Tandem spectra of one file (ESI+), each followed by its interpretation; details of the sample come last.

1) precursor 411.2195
133.088 20
164.985 13
165.129 10
166.980 14
167.021 10
195.122 12
319.262 19
333.153 18 C20H18FN4+ (loss of C3H10O2)
335.170 41
337.178 31 C20H23N3O2+•
337.273 10
353.177 20 C20H22FN4O+ (loss of C3H6O)
355.194 100
356.197 32
Best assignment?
Best ion formula, uncertain: C23H28FN4O2+. RT 511 s.

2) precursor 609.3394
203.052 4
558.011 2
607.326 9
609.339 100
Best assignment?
Best ion formula, uncertain: C34H50NaO8+. RT 619 s.

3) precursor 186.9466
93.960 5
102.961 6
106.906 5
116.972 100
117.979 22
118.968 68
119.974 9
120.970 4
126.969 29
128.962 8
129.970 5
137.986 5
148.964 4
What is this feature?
Reads as inorganic or metal-containing ion. RT 672 s.

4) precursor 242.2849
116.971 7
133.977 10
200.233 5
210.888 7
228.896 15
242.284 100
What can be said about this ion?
The ion is C16H36N+. RT 673 s.

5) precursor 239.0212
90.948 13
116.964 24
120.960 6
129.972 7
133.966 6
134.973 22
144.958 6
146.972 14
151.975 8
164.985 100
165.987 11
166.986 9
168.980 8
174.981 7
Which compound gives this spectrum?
Reads as inorganic or metal-containing ion. RT 806 s.

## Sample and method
Source given for the study: food metagenome
Instrument: maXis
Study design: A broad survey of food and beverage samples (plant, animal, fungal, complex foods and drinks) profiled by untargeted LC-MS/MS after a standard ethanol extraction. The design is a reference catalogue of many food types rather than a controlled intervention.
Sample metadata: food category: beverage_nonalcoholic; extract: ethanol-water (9:1); method: C18 reverse phase UHPLC, ESI positive, Bruker maXis impact HD; material: beverage; setting: liquid
Study: GFOP - Food - Beverage - Data set 1
